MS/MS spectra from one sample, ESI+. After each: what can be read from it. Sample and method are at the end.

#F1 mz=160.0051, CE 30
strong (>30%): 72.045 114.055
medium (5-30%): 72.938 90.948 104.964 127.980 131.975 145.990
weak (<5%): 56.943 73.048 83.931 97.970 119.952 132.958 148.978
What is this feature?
Likely inorganic or metal-containing ion. (p = 0.80). RT = 993 s

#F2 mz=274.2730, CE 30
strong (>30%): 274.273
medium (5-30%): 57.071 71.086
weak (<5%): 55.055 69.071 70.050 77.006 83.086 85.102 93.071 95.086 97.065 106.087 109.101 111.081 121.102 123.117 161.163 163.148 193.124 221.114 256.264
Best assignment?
Precursor loses H2O to 256.264. Low-mass fragments fit 106.087 C4H12NO2+, 85.102 C6H13+, 57.071 C4H9+. RT = 998 s

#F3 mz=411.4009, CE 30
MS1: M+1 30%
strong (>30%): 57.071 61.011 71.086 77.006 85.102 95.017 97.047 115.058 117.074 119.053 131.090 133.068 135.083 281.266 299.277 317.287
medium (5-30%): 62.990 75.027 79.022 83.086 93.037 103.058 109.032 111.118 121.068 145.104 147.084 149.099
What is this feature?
Low-mass fragments fit 111.118 C8H15+, 85.102 C6H13+, 83.086 C6H11+, 71.086 C5H11+. RT = 990 s

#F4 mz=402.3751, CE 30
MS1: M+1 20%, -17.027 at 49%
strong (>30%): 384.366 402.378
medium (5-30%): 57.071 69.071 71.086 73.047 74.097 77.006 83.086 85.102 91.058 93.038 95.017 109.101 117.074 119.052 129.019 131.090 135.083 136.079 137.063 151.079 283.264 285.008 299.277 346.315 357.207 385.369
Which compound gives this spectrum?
Formula candidates: C24H52NOS+ 0.13. Precursor loses H2O to 384.366. Low-mass fragments fit 129.019 C5H5O4+, 109.101 C8H13+, 85.102 C6H13+, 83.086 C6H11+, 74.097 C4H12N+. RT = 997 s

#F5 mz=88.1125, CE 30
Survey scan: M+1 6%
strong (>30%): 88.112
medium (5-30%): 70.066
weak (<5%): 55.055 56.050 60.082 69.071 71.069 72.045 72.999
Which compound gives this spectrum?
Precursor loses C2H4 to 60.082. RT = 997 s

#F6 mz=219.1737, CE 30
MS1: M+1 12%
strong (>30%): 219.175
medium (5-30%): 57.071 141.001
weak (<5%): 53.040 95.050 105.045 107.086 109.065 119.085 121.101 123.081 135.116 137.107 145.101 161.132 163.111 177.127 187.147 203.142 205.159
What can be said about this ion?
Ion formula probably C15H23O+. Possibly formed in the source. RT = 993 s

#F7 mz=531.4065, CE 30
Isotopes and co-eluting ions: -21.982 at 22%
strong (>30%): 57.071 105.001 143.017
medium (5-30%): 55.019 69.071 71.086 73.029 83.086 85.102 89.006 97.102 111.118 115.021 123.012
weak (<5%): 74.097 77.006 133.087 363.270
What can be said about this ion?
Ion C30H59O5S+, likely [M+H]+ of C30H58O5S; structure open. (p = 0.96). RT = 998 s.
Peaks: 55.019 C3H3O+ | 57.071 C4H9+ | 69.071 C5H9+ | 71.086 C5H11+ | 73.029 C3H5O2+ | 77.006 C2H5OS+ | 83.086 C6H11+ | 85.102 C6H13+ | 89.006 C3H5OS+ | 97.102 C7H13+ | 105.001 C3H5O2S+ | 111.118 C8H15+ | 115.021 C5H7OS+ | 123.012 C3H7O3S+ | 143.017 C6H7O2S+
Chance of each structure for C30H58O5S [M+H]+: Didodecyl 3,3'-sulphinylbispropionate, CCCCCCCCCCCCOC(=O)CC[S+]([O-])CCC(=O)OCCCCCCCCCCCC (0.30) | CCCCCCCCCCCCOC(=O)CCSCCC(=O)OCCCCCCCCCCCCO (in silico) (0.04) | none of these (0.66)

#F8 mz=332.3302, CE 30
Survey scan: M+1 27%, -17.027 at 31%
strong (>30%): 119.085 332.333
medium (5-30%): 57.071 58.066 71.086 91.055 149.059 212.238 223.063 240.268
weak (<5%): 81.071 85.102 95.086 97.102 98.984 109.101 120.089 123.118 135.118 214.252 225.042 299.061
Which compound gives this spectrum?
Ion formula probably C23H42N+. A better scan would help confirm this. (p = 0.84). RT = 994 s.
Peaks: 57.071 C4H9+ | 58.066 C3H8N+ | 71.086 C5H11+ | 81.071 C6H9+ | 85.102 C6H13+ | 91.055 C7H7+ | 95.086 C7H11+ | 109.101 C8H13+ | 119.085 C9H11+ | 212.238 C14H30N+ | 332.333 precursor
Chance of each structure for C23H42N [M]+: Benzyl-dimethyl-tetradecylammonium, CCCCCCCCCCCCCC[N+](C)(C)Cc1ccccc1 (0.08) | (4-ethylphenyl)methyl-dimethyl-(2-methylundecyl)azanium, CCCCCCCCCC(C)C[N+](C)(C)Cc1ccc(CC)cc1 (0.03) | none of these (0.89)

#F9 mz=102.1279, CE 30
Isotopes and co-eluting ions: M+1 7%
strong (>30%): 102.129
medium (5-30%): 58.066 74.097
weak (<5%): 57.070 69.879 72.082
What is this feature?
Likely Triethylamine, CCN(CC)CC (C6H15N, [M+H]+). (p = 0.77). RT = 999 s.
Peaks: 57.070 C4H9+ | 58.066 C3H8N+ | 72.082 C4H10N+ | 74.097 C4H12N+ | 102.129 precursor
Chance of each structure for C6H15N [M+H]+: Triethylamine, CCN(CC)CC (0.77) | none of these (0.23)

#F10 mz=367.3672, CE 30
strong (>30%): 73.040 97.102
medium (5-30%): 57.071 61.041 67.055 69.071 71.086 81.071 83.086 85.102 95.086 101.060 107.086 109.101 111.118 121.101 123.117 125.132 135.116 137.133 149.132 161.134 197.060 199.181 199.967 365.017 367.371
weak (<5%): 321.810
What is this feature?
Ion formula probably C23H47N2O+. (p = 0.61). RT = 995 s.
Peaks: 57.071 C4H9+ | 67.055 C5H7+ | 69.071 C5H9+ | 71.086 C5H11+ | 73.040 C2H5N2O+ | 81.071 C6H9+ | 83.086 C6H11+ | 85.102 C6H13+ | 95.086 C7H11+ | 97.102 C7H13+ | 107.086 C8H11+ | 109.101 C8H13+ | 111.118 C8H15+ | 121.101 C9H13+ | 123.117 C9H15+ | 125.132 C9H17+ | 137.133 C10H17+ | 161.134 C12H17+ | 199.181 C11H23N2O+ | 367.371 precursor
Chance of each structure for C23H46N2O [M+H]+: [(Z)-docos-13-enyl]urea, CCCCCCCCC=CCCCCCCCCCCCCNC(N)=O (0.47) | none of these (0.53)

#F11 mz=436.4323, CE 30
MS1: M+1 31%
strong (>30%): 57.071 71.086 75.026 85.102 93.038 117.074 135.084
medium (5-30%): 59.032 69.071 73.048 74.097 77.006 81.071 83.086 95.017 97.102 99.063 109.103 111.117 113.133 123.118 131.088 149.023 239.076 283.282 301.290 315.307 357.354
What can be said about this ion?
Low-mass fragments fit 113.133 C8H17+, 97.102 C7H13+, 85.102 C6H13+, 83.086 C6H11+, 81.071 C6H9+, 74.097 C4H12N+. RT = 993 s

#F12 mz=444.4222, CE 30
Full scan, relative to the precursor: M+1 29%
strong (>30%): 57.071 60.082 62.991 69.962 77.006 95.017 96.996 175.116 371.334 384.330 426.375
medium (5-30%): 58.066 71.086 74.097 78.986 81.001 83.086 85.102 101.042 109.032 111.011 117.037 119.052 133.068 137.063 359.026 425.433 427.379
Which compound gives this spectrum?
Low-mass fragments fit 85.102 C6H13+, 83.086 C6H11+, 74.097 C4H12N+, 71.086 C5H11+. RT = 997 s

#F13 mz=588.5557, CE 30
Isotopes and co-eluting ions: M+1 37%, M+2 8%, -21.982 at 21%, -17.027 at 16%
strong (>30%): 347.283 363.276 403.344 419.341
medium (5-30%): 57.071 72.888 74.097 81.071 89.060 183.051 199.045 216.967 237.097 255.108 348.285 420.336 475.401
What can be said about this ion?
Low-mass fragments fit 89.060 C4H9O2+, 81.071 C6H9+, 74.097 C4H12N+. RT = 996 s

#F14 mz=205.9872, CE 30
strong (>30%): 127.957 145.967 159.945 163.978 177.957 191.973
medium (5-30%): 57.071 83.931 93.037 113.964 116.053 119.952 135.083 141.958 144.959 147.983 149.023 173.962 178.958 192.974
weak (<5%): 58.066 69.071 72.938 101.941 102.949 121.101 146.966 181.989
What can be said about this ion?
Likely inorganic or metal-containing ion. (p = 0.80). RT = 990 s

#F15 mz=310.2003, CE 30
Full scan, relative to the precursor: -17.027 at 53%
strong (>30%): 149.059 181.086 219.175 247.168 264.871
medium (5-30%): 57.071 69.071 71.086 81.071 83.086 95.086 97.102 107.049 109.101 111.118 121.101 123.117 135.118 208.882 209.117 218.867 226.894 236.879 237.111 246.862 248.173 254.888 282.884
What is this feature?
Ion C17H28NO4+, likely [M+NH4]+ of C17H24O4; structure open. (p = 0.93). RT = 995 s.
Peaks: 57.071 C4H9+ | 69.071 C5H9+ | 71.086 C5H11+ | 81.071 C6H9+ | 83.086 C6H11+ | 95.086 C7H11+ | 97.102 C7H13+ | 107.049 C7H7O+ | 109.101 C8H13+ | 111.118 C8H15+ | 121.101 C9H13+ | 123.117 C9H15+ | 135.118 C10H15+ | 149.059 C9H9O2+ | 181.086 C10H13O3+ | 209.117 C12H17O3+ | 219.175 C15H23O+

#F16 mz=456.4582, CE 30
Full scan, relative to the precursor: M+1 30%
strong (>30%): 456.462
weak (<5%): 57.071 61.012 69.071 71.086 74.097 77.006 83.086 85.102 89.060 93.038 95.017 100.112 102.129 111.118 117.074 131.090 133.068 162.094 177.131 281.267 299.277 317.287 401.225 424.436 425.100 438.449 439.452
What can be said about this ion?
Precursor loses H2O to 438.449. Low-mass fragments fit 111.118 C8H15+, 102.129 C6H16N+, 100.112 C6H14N+, 89.060 C4H9O2+, 85.102 C6H13+, 83.086 C6H11+, 74.097 C4H12N+, 71.086 C5H11+. Often a marker: 89.060 (polyethylene glycol unit); isomers are possible. RT = 996 s

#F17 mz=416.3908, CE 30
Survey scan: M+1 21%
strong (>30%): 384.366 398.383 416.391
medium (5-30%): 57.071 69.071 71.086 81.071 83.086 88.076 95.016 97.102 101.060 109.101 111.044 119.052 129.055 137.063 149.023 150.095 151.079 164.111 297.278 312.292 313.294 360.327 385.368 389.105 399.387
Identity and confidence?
Precursor loses H2O to 398.383, CH4O to 384.366. Low-mass fragments fit 129.055 C6H9O3+, 111.044 C6H7O2+, 109.101 C8H13+, 101.060 C5H9O2+, 97.102 C7H13+, 88.076 C4H10NO+, 83.086 C6H11+, 81.071 C6H9+, 71.086 C5H11+. RT = 994 s

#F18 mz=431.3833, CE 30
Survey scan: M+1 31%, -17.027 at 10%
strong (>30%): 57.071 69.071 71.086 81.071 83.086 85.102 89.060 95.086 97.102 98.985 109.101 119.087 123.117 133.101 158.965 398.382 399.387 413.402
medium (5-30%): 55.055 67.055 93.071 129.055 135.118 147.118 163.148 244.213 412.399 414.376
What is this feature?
Low-mass fragments fit 163.148 C12H19+, 147.118 C11H15+, 135.118 C10H15+, 133.101 C10H13+, 129.055 C6H9O3+, 109.101 C8H13+, 97.102 C7H13+, 95.086 C7H11+, 93.071 C7H9+, 89.060 C4H9O2+, 85.102 C6H13+, 83.086 C6H11+, 81.071 C6H9+, 71.086 C5H11+. Often a marker: 89.060 (polyethylene glycol unit); isomers are possible. RT = 991 s

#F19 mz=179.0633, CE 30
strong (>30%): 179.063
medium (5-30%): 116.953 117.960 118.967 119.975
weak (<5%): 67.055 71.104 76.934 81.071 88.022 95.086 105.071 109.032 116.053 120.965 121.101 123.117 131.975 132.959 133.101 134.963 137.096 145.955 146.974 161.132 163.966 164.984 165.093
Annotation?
Low-mass fragments fit 105.071 C8H9+. RT = 991 s

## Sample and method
Organism or sample type: Homo sapiens
Mass spectrometer: Agilent 6545 QTOF
Strain: MDA-MB-231
Genotype: KDM2B knockdown (shKDM2B)
Extract: 80% methanol
Material: breast cancer cells
Run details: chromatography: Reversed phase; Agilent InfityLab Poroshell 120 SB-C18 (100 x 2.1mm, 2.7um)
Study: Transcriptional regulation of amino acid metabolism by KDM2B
